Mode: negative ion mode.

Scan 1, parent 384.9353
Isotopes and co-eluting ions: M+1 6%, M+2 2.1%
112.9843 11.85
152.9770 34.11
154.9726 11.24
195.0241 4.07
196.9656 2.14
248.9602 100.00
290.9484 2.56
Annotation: Reads as inorganic or metal-containing ion. (p = 0.80). Eluted at 32.7 min. CE 21.5.

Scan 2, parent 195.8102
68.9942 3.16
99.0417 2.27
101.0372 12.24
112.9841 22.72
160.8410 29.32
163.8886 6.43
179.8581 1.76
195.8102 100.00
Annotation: Reads as inorganic or metal-containing ion. (p = 0.80). Eluted at 32.7 min. CE 21.5.

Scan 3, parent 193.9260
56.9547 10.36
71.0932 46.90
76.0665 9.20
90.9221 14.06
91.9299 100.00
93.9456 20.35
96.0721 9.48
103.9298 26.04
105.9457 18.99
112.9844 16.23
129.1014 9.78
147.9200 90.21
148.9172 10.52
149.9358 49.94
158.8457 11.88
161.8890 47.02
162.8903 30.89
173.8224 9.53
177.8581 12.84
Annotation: Reads as inorganic or metal-containing ion. (p = 0.80) The spectrum may be mixed. Eluted at 32.7 min. CE 21.5.

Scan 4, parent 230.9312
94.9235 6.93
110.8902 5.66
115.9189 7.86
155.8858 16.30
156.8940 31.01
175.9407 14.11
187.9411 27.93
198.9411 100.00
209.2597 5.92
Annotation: Reads as inorganic or metal-containing ion. (p = 0.80). Eluted at 32.7 min. CE 21.5.

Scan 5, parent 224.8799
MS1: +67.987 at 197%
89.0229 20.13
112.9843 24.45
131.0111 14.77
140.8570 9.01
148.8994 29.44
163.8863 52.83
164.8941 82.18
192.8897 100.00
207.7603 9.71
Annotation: Reads as inorganic or metal-containing ion. (p = 0.80). Eluted at 32.7 min. CE 21.5.

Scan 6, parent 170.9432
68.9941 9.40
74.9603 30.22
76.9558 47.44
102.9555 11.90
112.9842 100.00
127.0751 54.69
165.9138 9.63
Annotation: Reads as inorganic or metal-containing ion. (p = 0.80) The spectrum may be mixed. Eluted at 32.7 min. CE 21.5.

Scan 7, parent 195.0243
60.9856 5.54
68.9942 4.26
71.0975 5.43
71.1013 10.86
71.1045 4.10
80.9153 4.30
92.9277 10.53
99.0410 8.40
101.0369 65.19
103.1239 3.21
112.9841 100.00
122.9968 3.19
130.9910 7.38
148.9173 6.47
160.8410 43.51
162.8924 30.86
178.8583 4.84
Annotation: Reads as inorganic or metal-containing ion. (p = 0.80) The spectrum may be mixed. Eluted at 32.7 min. CE 21.5.

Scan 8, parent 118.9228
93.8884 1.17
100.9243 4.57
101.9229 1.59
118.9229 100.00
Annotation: Reads as inorganic or metal-containing ion. This scan alone may not settle the call. (p = 0.78). Eluted at 32.8 min. CE 21.5.

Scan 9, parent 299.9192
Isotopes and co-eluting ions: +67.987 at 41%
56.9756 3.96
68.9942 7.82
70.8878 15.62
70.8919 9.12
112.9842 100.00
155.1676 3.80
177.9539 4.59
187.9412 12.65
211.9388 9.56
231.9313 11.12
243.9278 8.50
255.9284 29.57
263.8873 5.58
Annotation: Reads as inorganic or metal-containing ion. (p = 0.80). Eluted at 32.8 min. CE 21.5.

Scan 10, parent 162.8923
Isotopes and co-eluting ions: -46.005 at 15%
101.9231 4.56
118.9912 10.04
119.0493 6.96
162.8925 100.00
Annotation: Reads as inorganic or metal-containing ion. This scan alone may not settle the call. (p = 0.78). Eluted at 32.8 min. CE 21.5.

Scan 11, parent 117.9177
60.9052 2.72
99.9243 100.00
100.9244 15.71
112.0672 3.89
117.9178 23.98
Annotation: Reads as inorganic or metal-containing ion. (p = 0.65) The spectrum may be mixed. Eluted at 32.8 min. CE 21.5.

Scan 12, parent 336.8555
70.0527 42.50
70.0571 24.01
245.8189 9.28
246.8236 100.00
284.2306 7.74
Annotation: Reads as inorganic or metal-containing ion. This scan alone may not settle the call. (p = 0.78). Eluted at 32.8 min. CE 21.5.

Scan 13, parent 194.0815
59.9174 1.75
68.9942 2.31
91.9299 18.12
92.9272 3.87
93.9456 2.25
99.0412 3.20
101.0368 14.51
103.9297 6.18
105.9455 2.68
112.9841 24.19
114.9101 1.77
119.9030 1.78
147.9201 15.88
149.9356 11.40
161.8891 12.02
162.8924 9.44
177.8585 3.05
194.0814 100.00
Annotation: Reads as inorganic or metal-containing ion. This scan alone may not settle the call. (p = 0.78) The spectrum may be mixed. Eluted at 32.8 min. CE 21.5.

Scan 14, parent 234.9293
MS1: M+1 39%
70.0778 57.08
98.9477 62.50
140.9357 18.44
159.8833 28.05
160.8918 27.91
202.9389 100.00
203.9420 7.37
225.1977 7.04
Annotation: Reads as inorganic or metal-containing ion. (p = 0.80). Eluted at 32.8 min. CE 21.5.

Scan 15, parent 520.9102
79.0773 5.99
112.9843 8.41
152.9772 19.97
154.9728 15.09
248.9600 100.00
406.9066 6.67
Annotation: Reads as inorganic or metal-containing ion. (p = 0.80). Eluted at 32.8 min. CE 21.5.

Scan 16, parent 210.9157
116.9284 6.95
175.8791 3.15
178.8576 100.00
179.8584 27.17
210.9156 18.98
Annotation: Reads as inorganic or metal-containing ion. (p = 0.80) The spectrum may be mixed. Eluted at 32.8 min. CE 21.5.

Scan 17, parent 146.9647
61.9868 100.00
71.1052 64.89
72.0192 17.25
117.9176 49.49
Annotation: Reads as inorganic or metal-containing ion. This scan alone may not settle the call. (p = 0.77) The spectrum may be mixed. Eluted at 32.8 min. CE 21.5.

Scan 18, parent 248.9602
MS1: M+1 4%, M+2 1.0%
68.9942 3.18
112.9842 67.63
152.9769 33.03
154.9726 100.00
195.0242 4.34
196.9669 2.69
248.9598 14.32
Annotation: Reads as inorganic or metal-containing ion. (p = 0.80). Eluted at 32.8 min. CE 21.5.

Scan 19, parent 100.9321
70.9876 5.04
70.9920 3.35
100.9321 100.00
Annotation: Reads as inorganic or metal-containing ion. This scan alone may not settle the call. (p = 0.78). Eluted at 32.8 min. CE 21.5.

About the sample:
Organism: Solanum lycopersicum
Acquired on: Thermo Q Exactive Plus Orbitrap
Preparation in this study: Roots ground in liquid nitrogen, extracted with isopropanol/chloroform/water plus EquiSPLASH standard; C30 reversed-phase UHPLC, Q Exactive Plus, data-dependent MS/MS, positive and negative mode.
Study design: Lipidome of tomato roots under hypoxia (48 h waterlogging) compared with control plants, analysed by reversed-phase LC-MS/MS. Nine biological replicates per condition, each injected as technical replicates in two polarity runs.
This injection: strain: Moneymaker; material: roots; extract: isopropanol/chloroform/methanol lipid extraction; method: C30 reversed phase, negative mode; treatment: control (no waterlogging)
Data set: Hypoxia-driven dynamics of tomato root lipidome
